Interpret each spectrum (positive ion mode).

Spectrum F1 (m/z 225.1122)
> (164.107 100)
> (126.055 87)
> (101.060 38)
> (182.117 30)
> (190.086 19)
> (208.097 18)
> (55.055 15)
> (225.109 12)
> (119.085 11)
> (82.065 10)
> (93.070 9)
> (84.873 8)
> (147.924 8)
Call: Ion formula probably C12H17O4+. Another ion of the same compound would help confirm this. Some main peaks are unassigned, so the spectrum may be mixed. RT 2.7 min.

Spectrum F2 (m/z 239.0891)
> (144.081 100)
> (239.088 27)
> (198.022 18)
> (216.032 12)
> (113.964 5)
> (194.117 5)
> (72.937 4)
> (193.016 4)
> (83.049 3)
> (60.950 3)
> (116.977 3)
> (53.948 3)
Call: Ion formula probably C10H16NaO5+. Another ion of the same compound would help confirm this. Some main peaks are unassigned, so the spectrum may be mixed. RT 2.6 min.

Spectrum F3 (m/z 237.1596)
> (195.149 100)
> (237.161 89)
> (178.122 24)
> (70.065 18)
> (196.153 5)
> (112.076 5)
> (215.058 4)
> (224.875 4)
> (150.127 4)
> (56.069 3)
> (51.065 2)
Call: C13H21N2O2+; most likely C13H20N2O2 as [M+H]+. No structure assigned. RT 2.8 min.
Annotated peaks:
  70.065: C4H8N+
  112.076: C6H10NO+
  178.122: C11H16NO+ (C2H5NO lost)
  195.149: C11H19N2O+ (C2H2O lost)
  237.161: C13H21N2O2+ (precursor)
Chance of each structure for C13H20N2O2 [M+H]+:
  CC(=O)N1CCCC1c1nc(C(C)(C)C)co1 (in silico): 8%
  CC(=O)N1C=C(C2CCCN2C(C)=O)CCC1: 4%
  something else: 88%

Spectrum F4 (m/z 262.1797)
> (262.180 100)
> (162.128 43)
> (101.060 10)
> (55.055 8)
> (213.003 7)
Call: C16H24NO2+; most likely C16H23NO2 as [M+H]+. No structure assigned. RT 3.0 min.
Annotated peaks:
  55.055: C4H7+
  101.060: C5H9O2+
  162.128: C11H16N+
  262.180: C16H24NO2+ (precursor)

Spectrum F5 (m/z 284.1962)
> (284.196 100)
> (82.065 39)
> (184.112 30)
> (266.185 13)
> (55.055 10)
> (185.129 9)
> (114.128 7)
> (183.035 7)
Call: Ion formula probably C14H26N3O3+. A better scan would help confirm this. RT 3.0 min.
Annotated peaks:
  55.055: C4H7+
  82.065: C5H8N+
  114.128: C7H16N+
  184.112: C13H14N+
  185.129: C9H17N2O2+ (C5H9NO lost)
  266.185: C14H24N3O2+ (H2O lost)
  284.196: C14H26N3O3+ (precursor)

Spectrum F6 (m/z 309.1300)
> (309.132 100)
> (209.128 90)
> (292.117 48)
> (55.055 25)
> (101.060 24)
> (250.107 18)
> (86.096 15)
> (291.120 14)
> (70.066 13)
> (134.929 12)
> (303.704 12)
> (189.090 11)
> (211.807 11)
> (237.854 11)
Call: Precursor loses H2O to 291.120. By mass alone: 101.060 C5H9O2+, 86.096 C5H12N+, 70.066 C4H8N+, 55.055 C4H7+. Often a marker: 86.096 (leucine or isoleucine immonium); isomers are possible. RT 2.8 min.

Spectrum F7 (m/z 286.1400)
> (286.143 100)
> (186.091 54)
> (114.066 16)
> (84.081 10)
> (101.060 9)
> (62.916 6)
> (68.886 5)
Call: By mass alone: 114.066 C4H8N3O+, 101.060 C5H9O2+, 84.081 C5H10N+. Often a marker: 84.081 (lysine or pipecolate immonium); isomers are possible. RT 2.5 min.

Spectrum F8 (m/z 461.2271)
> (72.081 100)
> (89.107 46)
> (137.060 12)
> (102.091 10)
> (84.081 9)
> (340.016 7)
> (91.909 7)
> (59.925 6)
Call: Ranked ion formulas (unconfirmed): C24H33N2O7+, score 0.55. If C24H33N2O7+: peaks explained: 137.060 C8H9O2+, 102.091 C5H12NO+, 89.107 C4H13N2+, 84.081 C5H10N+, 72.081 C4H10N+. RT 3.1 min.

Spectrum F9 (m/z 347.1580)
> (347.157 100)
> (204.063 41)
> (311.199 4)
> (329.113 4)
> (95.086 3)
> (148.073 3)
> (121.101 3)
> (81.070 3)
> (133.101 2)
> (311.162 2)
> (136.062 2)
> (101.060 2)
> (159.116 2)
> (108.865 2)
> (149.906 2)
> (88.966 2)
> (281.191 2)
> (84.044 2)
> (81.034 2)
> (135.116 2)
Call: By mass alone: 136.062 C5H6N5+, 133.101 C10H13+, 121.101 C9H13+, 101.060 C5H9O2+, 95.086 C7H11+, 81.070 C6H9+. RT 3.1 min.

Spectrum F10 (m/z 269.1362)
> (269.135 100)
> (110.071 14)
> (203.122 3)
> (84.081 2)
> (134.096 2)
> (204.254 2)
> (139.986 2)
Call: By mass alone: 134.096 C9H12N+, 110.071 C5H8N3+, 84.081 C5H10N+. Often a marker: 110.071 (histidine immonium), 84.081 (lysine or pipecolate immonium); isomers are possible. RT 2.7 min.

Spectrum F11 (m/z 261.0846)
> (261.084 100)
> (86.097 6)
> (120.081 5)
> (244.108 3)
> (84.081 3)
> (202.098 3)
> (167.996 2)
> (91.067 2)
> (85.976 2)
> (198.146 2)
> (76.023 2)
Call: Ion formula probably C11H14N2NaO4+. RT 2.3 min.

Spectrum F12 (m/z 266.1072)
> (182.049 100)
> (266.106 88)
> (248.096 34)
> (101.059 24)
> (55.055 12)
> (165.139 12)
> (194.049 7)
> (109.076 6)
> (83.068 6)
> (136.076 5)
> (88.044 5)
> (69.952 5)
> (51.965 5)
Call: Tentatively CSc1nc(NCC=C(C)CO)c2[nH]cnc2n1 (C11H15N5OS, [M+H]+). Likely class: Imidazopyrimidines. A better scan would help confirm this. RT 3.0 min.
Annotated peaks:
  55.055: C4H7+
  109.076: C6H9N2+
  136.076: C8H10NO+
  182.049: C6H8N5S+ (C5H8O lost)
  194.049: C7H8N5S+ (C4H8O lost)
  248.096: C11H14N5S+ (H2O lost)
  266.106: C11H16N5OS+ (precursor)
Chance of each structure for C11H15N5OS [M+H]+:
  CSc1nc(NCC=C(C)CO)c2[nH]cnc2n1: 68%
  something else: 32%

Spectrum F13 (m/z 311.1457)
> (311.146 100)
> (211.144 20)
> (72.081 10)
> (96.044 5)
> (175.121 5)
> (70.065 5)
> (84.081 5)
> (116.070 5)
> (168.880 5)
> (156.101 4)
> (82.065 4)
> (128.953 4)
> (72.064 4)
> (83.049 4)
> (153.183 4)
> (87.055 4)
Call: By mass alone: 116.070 C5H10NO2+, 96.044 C5H6NO+, 87.055 C3H7N2O+, 84.081 C5H10N+, 83.049 C5H7O+, 82.065 C5H8N+, 72.081 C4H10N+, 70.065 C4H8N+. Often a marker: 84.081 (lysine or pipecolate immonium), 70.065 (proline immonium); isomers are possible. Ranked ion formulas (unconfirmed): C12H19N6O4+, score 0.21. RT 2.4 min.

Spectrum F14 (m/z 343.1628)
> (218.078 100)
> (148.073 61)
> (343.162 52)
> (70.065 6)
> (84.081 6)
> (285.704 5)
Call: Ion formula probably C17H24N2NaO4+. Another ion of the same compound would help confirm this. RT 3.2 min.
Annotated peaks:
  70.065: C4H8N+
  84.081: C5H10N+
  148.073: C7H11NNaO+
  218.078: C10H13NNaO3+
  343.162: C17H24N2NaO4+ (precursor)

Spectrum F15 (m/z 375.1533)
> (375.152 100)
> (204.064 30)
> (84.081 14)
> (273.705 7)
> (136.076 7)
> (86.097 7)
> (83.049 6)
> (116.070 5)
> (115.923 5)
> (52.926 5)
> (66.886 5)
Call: By mass alone: 136.076 C8H10NO+, 116.070 C5H10NO2+, 86.097 C5H12N+, 84.081 C5H10N+, 83.049 C5H7O+. Often a marker: 136.076 (tyrosine immonium), 86.097 (leucine or isoleucine immonium), 84.081 (lysine or pipecolate immonium); isomers are possible. Ranked ion formulas (unconfirmed): C19H23N2O6+, score 0.10. RT 2.4 min.

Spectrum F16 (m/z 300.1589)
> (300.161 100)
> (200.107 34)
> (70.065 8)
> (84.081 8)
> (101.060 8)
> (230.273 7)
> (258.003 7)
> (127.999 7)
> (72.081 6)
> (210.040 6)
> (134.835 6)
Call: Ion formula probably C18H22NO3+. RT 2.6 min.
Annotated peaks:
  70.065: C4H8N+
  72.081: C4H10N+
  84.081: C5H10N+
  101.060: C5H9O2+
  200.107: C13H14NO+
  300.161: C18H22NO3+ (precursor)

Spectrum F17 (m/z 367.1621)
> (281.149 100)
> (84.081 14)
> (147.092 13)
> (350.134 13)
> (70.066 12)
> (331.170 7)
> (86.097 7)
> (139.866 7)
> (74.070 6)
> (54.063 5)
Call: By mass alone: 147.092 C9H11N2+, 86.097 C5H12N+, 84.081 C5H10N+, 70.066 C4H8N+. Ranked ion formulas (unconfirmed): C19H24N2NaO4+, score 0.37; C16H23N4O6+, score 0.14. RT 2.3 min.

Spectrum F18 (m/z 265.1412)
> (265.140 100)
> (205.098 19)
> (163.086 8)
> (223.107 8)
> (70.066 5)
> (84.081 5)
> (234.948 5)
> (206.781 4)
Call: By mass alone: 84.081 C5H10N+, 70.066 C4H8N+. Often a marker: 84.081 (lysine or pipecolate immonium), 70.066 (proline immonium); isomers are possible. RT 2.3 min.

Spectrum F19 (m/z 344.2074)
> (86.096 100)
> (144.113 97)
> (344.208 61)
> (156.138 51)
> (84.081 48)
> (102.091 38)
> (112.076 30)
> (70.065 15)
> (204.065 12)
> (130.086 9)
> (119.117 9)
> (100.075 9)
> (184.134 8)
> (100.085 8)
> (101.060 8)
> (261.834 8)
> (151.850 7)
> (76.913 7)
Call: Ranked ion formulas (unconfirmed): C18H26N5O2+, score 0.72. Top candidate: [M+H]+ of C18H25N5O2. If C18H26N5O2+: assigned ions: 184.134 C10H18NO2+, 156.138 C9H18NO+, 144.113 C6H14N3O+, 130.086 C6H12NO2+, 119.117 C5H15N2O+, 112.076 C6H10NO+, 102.091 C5H12NO+, 101.060 C5H9O2+, 100.075 C5H10NO+, 86.096 C5H12N+, 84.081 C5H10N+, 70.065 C4H8N+. RT 2.5 min.

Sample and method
Organism: Rattus
Instrument: Q Exactive
Preparation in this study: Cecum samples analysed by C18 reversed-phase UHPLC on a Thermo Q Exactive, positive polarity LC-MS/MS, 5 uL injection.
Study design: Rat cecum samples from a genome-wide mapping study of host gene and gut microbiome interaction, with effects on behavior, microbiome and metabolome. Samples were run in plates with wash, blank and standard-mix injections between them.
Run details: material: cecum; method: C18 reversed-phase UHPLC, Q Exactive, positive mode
Dataset: SEED - Rat Cecum
MassIVE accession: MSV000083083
